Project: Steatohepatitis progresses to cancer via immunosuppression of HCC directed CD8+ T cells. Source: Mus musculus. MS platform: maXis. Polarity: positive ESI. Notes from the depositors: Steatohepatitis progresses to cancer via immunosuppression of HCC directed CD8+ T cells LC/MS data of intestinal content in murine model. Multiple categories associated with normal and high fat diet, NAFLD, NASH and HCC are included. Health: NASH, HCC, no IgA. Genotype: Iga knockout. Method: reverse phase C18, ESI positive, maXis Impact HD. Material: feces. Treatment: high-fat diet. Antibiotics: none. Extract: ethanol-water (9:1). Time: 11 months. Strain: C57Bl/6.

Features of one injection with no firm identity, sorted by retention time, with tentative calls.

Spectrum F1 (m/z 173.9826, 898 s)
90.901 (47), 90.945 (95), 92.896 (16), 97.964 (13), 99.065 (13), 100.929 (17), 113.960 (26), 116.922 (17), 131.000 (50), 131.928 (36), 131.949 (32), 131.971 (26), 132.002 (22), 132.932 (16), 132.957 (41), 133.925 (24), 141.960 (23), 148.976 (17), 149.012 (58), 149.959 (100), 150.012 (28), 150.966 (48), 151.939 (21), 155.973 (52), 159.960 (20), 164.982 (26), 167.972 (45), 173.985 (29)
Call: Mass differences fit C2H2O to 131.971, C2H4O2 to 113.960. No formula scored well. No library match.

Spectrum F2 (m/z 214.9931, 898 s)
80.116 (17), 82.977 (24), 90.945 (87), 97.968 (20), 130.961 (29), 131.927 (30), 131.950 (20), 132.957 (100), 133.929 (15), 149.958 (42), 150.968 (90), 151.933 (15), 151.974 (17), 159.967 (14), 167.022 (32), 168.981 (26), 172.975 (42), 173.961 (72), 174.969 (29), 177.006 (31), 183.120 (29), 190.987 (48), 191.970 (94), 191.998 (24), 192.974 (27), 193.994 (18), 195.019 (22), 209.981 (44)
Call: Likely inorganic or metal-containing ion.

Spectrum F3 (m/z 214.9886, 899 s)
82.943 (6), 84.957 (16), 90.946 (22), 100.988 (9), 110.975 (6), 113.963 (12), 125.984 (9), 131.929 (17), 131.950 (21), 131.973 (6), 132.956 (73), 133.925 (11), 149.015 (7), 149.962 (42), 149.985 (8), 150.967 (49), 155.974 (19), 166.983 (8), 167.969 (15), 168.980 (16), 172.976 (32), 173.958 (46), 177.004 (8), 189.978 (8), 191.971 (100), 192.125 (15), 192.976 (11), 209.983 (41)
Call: Likely inorganic or metal-containing ion.

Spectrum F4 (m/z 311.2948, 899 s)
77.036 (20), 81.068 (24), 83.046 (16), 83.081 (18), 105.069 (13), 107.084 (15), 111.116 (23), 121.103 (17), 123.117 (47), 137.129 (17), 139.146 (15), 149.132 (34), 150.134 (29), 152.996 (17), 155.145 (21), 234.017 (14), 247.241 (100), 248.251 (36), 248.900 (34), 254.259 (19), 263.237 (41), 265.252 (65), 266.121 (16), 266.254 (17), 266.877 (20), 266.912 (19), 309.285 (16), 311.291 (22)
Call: Mass differences fit C2H6O to 265.252. Low-mass fragments fit 123.117 C9H15+, 111.116 C8H15+, 107.084 C8H11+, 105.069 C8H9+. No formula scored well. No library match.

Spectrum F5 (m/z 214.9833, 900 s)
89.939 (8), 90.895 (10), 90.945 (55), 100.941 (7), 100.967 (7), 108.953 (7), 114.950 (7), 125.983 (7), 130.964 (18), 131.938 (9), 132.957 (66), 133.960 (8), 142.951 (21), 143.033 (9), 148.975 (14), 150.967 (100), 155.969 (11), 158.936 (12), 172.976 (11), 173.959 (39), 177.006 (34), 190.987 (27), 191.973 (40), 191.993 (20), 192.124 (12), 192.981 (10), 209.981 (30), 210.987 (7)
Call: Likely inorganic or metal-containing ion.

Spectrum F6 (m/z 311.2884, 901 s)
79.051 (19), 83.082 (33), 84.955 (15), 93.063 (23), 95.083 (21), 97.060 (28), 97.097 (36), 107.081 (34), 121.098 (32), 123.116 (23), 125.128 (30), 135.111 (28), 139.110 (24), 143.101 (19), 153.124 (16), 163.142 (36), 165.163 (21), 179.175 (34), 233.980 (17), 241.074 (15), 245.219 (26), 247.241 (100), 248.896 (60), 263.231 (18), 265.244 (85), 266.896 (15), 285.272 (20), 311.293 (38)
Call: Mass differences fit C2H6O to 265.244. No formula scored well. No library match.

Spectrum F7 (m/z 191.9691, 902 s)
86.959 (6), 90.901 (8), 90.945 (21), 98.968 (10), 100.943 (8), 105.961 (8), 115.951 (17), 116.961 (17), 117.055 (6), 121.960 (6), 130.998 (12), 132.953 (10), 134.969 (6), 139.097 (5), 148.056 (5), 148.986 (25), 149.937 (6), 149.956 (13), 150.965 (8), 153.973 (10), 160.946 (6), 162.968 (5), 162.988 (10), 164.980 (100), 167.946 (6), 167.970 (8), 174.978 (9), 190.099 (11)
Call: Likely inorganic or metal-containing ion.
